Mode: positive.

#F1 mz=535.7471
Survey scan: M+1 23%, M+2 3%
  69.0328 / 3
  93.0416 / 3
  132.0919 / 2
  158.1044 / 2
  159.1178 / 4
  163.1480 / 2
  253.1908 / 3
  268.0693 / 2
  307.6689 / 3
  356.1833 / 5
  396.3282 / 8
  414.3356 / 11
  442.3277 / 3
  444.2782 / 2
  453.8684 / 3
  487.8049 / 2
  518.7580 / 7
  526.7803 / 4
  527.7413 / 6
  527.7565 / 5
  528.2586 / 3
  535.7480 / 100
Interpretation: Likely multiply charged ion. This ion alone may not settle the call. It comes off at 295 s. CE 10.

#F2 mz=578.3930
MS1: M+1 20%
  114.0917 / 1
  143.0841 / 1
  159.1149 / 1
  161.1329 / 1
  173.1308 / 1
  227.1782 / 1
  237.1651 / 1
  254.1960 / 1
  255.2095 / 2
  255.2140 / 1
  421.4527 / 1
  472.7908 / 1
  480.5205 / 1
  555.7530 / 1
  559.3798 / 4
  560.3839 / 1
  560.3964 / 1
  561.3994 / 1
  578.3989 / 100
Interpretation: Composition C33H54NO7+; not identified further. What was isolated is the M+2 isotope of that ion. It comes off at 295 s. CE 10.

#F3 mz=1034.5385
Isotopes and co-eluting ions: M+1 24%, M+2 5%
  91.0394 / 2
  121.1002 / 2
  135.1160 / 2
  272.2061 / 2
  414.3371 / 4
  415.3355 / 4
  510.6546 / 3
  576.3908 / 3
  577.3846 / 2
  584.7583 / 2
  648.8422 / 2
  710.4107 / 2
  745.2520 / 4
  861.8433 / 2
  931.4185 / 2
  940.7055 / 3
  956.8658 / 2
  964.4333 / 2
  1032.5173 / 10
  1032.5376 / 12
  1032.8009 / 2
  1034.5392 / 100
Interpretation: Tentatively Dehydrotomatine, CC1CCC2(NC1)OC1CC3C4CC=C5CC(OC6OC(CO)C(OC7OC(CO)C(O)C(OC8OCC(O)C(O)C8O)C7OC7OC(CO)C(O)C(O)C7O)C(O)C6O)CCC5(C)C4CCC3(C)C1C2C or a related isomer (C50H81NO21, [M+H]+). What was isolated is the M+2 isotope of that ion. It comes off at 295 s. CE 10.

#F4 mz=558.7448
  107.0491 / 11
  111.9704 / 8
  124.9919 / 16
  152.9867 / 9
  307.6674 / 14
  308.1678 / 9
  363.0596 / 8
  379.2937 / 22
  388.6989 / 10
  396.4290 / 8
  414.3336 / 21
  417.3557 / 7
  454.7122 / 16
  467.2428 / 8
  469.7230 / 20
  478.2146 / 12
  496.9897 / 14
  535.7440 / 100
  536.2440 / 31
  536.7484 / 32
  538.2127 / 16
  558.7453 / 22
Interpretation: Unknown. The spectrum may be mixed. It comes off at 295 s. CE 10.

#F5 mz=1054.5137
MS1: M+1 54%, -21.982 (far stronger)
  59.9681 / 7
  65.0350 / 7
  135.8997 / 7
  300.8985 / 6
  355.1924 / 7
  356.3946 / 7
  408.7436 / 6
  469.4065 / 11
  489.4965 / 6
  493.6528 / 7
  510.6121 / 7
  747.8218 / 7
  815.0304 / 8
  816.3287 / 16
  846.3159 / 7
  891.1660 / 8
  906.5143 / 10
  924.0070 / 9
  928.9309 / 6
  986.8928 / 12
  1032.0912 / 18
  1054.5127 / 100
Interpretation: Composition C50H81NNaO21+; not identified further. This ion alone may not settle the call. It comes off at 295 s. CE 10.

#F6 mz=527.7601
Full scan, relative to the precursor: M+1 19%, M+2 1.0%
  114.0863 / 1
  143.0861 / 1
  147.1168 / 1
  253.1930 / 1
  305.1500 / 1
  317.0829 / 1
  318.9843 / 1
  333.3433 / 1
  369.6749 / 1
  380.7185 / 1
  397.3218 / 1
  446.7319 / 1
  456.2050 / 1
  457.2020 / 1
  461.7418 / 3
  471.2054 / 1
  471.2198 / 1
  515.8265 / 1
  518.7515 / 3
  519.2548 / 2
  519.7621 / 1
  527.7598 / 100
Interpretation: Likely multiply charged ion. This ion alone may not settle the call. It comes off at 295 s. CE 10.

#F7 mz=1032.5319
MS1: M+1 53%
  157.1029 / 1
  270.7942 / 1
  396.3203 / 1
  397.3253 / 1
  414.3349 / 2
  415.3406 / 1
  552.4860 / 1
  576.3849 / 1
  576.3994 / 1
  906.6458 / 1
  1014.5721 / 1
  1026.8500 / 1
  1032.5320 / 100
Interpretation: Ion C50H82NO21+, likely [M+H]+ of C50H81NO21; structure open. Class: Steroids and steroid derivatives. It comes off at 295 s. CE 10.
Chance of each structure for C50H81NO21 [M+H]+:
Dehydrotomatine, CC1CCC2(NC1)OC1CC3C4CC=C5CC(OC6OC(CO)C(OC7OC(CO)C(O)C(OC8OCC(O)C(O)C8O)C7OC7OC(CO)C(O)C(O)C7O)C(O)C6O)CCC5(C)C4CCC3(C)C1C2C, p=0.30
CC1CCC2=[N+](C1)C1([O-])CC3C4CCC5CC(OC6OC(CO)C(OC7OC(CO)C(O)C(OC8OCC(O)C(O)C8O)C7OC7OC(CO)C(O)C(O)C7O)C(O)C6O)CCC5(C)C4CCC3(C)C1C2C, p=0.05
CC1CCC2(C)C(=NC1)OC1CC3C4CCC5CC(OC6OC(CO)C(OC7OC(CO)C(O)C(OC8OCC(O)C(O)C8O)C7OC7OC(CO)C(O)C(O)C7O)C(O)C6O)CCC5(C)C4CCC3(C)C12, p=0.05
CC1CC(O)C2C(C)C3C(CC4C5CC=C6CC(OC7OC(CO)C(OC8OC(CO)C(O)C(OC9OCC(O)C(O)C9O)C8OC8OC(CO)C(O)C(O)C8O)C(O)C7O)CCC6(C)C5CCC43C)N2C1, p=0.04
none of these, p=0.56

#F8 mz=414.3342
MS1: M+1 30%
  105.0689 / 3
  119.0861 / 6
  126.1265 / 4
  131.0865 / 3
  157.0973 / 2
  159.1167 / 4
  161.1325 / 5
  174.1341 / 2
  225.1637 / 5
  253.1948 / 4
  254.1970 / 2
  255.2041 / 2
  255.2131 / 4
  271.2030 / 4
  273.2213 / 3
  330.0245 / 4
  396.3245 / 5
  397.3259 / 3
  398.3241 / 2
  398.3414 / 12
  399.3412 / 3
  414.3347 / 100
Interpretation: Composition C27H44NO2+; not identified further. May be an in-source fragment. It comes off at 295 s. CE 10.

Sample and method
Mass spectrometer: Waters SYNAPT G2-S
